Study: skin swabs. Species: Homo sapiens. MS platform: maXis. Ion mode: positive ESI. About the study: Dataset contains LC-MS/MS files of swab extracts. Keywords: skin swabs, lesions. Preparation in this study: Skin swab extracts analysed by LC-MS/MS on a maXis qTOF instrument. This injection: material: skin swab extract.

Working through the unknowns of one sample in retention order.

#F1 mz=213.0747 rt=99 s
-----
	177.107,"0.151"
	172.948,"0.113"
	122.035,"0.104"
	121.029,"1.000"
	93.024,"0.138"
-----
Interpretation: Tentative composition C10H13O5+.
Structure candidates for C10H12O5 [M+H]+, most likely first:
2,3-dihydroxypropyl 2-hydroxybenzoate, O=C(OCC(O)CO)c1ccccc1O: 0.37
something else: 0.63
Peak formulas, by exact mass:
121.029 C7H5O2+ (loss of C3H8O3)

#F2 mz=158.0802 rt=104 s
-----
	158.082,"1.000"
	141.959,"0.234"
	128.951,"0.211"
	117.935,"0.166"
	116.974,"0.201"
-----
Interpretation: Tentative composition C7H12NO3+. A better scan would help confirm this.

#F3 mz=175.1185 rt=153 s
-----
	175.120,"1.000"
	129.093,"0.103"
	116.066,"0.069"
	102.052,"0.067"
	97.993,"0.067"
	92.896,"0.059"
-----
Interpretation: The ion is C6H15N4O2+. A better scan would help confirm this.
